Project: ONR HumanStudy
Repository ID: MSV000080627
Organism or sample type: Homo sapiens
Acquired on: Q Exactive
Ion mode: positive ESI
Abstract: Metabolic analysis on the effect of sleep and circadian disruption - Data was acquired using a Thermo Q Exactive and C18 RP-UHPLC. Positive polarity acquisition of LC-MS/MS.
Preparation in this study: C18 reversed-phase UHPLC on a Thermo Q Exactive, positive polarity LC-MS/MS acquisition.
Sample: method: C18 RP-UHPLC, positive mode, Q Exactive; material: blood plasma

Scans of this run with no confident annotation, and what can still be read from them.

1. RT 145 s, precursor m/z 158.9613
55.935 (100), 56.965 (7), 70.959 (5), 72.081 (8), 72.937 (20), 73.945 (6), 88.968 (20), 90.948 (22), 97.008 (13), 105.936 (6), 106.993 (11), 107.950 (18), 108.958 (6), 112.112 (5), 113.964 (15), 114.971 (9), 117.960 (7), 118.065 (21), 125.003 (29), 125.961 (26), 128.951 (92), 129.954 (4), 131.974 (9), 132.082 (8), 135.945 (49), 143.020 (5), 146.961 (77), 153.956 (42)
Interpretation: Reads as inorganic or metal-containing ion.

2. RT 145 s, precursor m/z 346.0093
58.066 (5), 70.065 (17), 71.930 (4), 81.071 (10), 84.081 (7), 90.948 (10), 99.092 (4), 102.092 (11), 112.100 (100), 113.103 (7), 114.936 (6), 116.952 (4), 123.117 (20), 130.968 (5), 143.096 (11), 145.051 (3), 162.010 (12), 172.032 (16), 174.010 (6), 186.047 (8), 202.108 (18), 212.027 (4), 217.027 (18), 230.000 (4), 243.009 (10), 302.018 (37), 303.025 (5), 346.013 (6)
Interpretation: Likely iron adduct ion: FeC10H14N2O8+. A better scan would help confirm this.

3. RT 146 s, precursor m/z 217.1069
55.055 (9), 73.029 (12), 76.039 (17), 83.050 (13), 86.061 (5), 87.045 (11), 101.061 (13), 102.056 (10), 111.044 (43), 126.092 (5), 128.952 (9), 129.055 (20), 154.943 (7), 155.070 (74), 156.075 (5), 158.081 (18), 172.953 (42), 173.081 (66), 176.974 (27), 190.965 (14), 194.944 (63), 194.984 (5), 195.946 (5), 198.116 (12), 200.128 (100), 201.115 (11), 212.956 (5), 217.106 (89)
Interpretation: The ion is C10H17O5+. A better scan would help confirm this.

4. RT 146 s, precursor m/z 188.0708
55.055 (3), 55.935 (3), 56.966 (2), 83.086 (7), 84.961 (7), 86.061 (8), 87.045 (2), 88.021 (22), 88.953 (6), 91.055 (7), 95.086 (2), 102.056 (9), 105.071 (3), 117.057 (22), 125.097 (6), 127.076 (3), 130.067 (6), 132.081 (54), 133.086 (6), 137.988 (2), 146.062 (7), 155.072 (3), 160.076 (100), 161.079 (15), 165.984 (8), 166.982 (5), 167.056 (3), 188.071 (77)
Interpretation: The ion is C11H10NO2+. A better scan would help confirm this.
Annotated peaks: 91.055 = C7H7+ loss of C4H3NO2 | 117.057 = C8H7N+• | 132.081 = C9H10N+ loss of C2O2 | 160.076 = C10H10NO+ loss of CO | 188.071 = precursor

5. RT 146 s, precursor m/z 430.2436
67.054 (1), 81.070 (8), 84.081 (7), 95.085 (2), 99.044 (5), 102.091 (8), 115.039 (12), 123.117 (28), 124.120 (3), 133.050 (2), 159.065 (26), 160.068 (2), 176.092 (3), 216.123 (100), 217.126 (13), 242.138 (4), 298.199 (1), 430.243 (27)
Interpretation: [M+H]+ of C21H35NO8, probably COC(=O)CCC(=O)OCCN1C(C)(C)CC(OC(=O)CCC(=O)OC)CC1(C)C. Class: Carboxylic acids and derivatives.
Annotated peaks: 81.070 = C6H9+ | 84.081 = C5H10N+ tetrahydropyridinium (piperidine type) | 99.044 = C5H7O2+ | 102.091 = C5H12NO+ | 115.039 = C5H7O3+ from *C(=O)CCC(=O)OC | 123.117 = C9H15+ | 159.065 = C7H11O4+ from *CCOC(=O)CCC(=O)OC | 216.123 = C10H18NO4+ | 430.243 = precursor
Chance of each structure for C21H35NO8 [M+H]+: COC(=O)CCC(=O)OCCN1C(C)(C)CC(OC(=O)CCC(=O)OC)CC1(C)C, p=78% | something else, p=22%

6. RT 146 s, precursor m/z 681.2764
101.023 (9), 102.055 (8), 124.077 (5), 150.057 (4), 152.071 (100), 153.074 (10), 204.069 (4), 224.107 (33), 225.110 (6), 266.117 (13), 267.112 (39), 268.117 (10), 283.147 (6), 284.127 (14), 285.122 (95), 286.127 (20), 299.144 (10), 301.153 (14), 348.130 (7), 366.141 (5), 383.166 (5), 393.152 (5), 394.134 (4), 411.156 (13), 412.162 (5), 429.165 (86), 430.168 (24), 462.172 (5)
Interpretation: Small ions: 102.055 C4H8NO2+, 101.023 C4H5O3+.

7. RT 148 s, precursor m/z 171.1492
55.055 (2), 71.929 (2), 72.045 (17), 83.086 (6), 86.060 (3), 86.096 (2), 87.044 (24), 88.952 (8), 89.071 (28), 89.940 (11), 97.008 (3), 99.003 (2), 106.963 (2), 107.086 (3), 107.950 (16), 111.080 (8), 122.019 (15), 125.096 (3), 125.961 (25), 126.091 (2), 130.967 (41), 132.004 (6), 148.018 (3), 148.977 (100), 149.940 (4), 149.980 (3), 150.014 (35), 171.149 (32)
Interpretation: Ion formula probably C9H19N2O+. A better scan would help confirm this. Some main peaks are unassigned, so the spectrum may be mixed.

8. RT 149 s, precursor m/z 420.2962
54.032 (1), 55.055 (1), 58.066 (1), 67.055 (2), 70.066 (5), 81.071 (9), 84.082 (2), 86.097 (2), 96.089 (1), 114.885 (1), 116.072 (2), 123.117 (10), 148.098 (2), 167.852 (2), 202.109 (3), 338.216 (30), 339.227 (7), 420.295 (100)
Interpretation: Tentative formulas, best first: C21H42NO7+, score 0.64; C22H46NO2S2+, score 0.32. Under C21H42NO7+: assigned ions: 338.216 C15H32NO7+, 123.117 C9H15+, 81.071 C6H9+, 67.055 C5H7+, 55.055 C4H7+.

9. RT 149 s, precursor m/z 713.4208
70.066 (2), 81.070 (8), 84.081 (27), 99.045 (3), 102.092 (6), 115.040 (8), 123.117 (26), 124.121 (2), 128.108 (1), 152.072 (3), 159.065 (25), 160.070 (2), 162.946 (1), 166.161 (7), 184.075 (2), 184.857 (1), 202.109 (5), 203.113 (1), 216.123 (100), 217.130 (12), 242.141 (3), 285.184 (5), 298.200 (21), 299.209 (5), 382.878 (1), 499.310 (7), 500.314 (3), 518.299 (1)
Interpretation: Ion formula probably C36H61N2O12+.
Annotated peaks: 81.070 = C6H9+ | 84.081 = C5H10N+ | 123.117 = C9H15+ | 159.065 = C7H11O4+ | 216.123 = C10H18NO4+ | 285.184 = C19H25O2+ | 298.200 = C16H28NO4+ | 499.310 = C23H47O11+

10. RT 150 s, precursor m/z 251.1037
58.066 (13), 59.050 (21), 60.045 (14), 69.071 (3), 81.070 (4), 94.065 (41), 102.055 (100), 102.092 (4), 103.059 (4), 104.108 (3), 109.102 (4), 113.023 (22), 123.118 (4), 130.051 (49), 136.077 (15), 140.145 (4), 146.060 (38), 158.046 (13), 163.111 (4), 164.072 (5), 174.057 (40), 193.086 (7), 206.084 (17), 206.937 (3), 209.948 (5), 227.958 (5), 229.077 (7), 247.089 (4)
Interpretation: [M+H]+ of C12H14N2O4; a weak lead is methyl 4-(2-aminophenyl)-2-formamido-4-oxobutanoate, COC(=O)C(CC(=O)c1ccccc1N)NC=O or something close to it. Class: Carboxylic acids and derivatives.
Annotated peaks: 58.066 = C3H8N+ | 59.050 = C3H7O+ | 60.045 = C2H6NO+ | 81.070 = C6H9+ | 94.065 = C6H8N+ | 102.055 = C4H8NO2+ | 113.023 = C5H5O3+ | 123.118 = C9H15+ | 146.060 = C9H8NO+ | 193.086 = C11H13O3+ loss of CH2N2O
Chance of each structure for C12H14N2O4 [M+H]+: methyl 4-(2-aminophenyl)-2-formamido-4-oxobutanoate, COC(=O)C(CC(=O)c1ccccc1N)NC=O, p=34% | something else, p=66%

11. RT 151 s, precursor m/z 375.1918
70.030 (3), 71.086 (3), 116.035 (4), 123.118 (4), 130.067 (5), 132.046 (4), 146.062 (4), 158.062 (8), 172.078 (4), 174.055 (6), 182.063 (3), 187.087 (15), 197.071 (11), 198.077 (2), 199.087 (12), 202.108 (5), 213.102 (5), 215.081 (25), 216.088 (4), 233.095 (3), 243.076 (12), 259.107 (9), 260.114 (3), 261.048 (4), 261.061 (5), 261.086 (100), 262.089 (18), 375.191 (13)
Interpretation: Ion formula probably C20H27N2O5+. A better scan would help confirm this.
Annotated peaks: 174.055 = C10H8NO2+ | 187.087 = C11H11N2O+ | 197.071 = C12H9N2O+ | 199.087 = C12H11N2O+ | 202.108 = C9H16NO4+ | 213.102 = C13H13N2O+ | 215.081 = C12H11N2O2+ | 243.076 = C13H11N2O3+ | 259.107 = C14H15N2O3+ | 261.086 = C13H13N2O4+ | 375.191 = precursor
Chance of each structure for C20H26N2O5 [M+H]+: CC(C)CC1(C(=O)O)NC(c2ccccc2O)C2C(=O)N(C(C)C)C(=O)C21, p=10% | something else, p=90%

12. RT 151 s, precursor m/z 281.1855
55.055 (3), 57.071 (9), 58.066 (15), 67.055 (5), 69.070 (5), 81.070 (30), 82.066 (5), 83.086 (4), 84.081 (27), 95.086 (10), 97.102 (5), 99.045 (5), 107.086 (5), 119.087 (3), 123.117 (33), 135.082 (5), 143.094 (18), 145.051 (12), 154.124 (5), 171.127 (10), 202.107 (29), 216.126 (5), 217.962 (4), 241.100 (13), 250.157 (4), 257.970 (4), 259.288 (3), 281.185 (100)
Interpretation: Ion C15H25N2O3+, likely [M+H]+ of C15H24N2O3; structure open. A better scan would help confirm this.
Annotated peaks: 55.055 = C4H7+ | 57.071 = C4H9+ | 58.066 = C3H8N+ | 67.055 = C5H7+ | 69.070 = C5H9+ | 81.070 = C6H9+ | 82.066 = C5H8N+ | 83.086 = C6H11+ | 84.081 = C5H10N+ | 95.086 = C7H11+ | 97.102 = C7H13+ | 99.045 = C5H7O2+ | 107.086 = C8H11+ | 123.117 = C9H15+ | 145.051 = C9H7NO+• | 216.126 = C13H16N2O+• | 281.185 = precursor

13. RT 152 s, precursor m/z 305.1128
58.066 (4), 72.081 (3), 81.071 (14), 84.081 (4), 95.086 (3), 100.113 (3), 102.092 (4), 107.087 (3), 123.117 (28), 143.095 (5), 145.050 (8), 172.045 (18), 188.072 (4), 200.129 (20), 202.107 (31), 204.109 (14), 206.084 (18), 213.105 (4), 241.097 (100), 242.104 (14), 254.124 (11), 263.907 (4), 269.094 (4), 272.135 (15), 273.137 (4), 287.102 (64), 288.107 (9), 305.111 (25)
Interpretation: Ion C15H17N2O5+, likely [M+H]+ of C15H16N2O5; structure open. A better scan would help confirm this.
Annotated peaks: 58.066 = C3H8N+ | 81.071 = C6H9+ | 145.050 = C6H9O4+ | 206.084 = C14H10N2+• | 241.097 = C14H13N2O2+ loss of CH2O2 + H2O | 242.104 = C14H14N2O2+• | 287.102 = C15H15N2O4+ loss of H2O | 305.111 = precursor

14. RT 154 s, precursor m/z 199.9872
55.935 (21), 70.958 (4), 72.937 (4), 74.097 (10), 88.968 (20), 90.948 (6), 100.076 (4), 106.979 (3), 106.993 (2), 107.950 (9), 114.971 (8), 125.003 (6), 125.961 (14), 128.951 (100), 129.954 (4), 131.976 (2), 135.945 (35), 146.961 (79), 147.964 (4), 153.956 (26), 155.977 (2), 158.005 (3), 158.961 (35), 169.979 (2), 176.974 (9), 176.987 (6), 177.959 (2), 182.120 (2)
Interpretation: Reads as inorganic or metal-containing ion.

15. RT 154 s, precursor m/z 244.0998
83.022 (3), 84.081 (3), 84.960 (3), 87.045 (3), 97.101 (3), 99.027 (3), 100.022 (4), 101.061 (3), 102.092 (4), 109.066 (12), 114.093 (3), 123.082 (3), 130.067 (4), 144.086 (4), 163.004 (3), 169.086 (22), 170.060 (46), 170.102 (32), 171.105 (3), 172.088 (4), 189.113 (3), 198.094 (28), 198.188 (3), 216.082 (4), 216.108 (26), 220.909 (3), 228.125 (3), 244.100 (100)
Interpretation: Precursor loses CH2O2 to 198.094. Small ions: 102.092 C5H12NO+, 101.061 C5H9O2+, 97.101 C7H13+, 87.045 C4H7O2+, 84.081 C5H10N+.
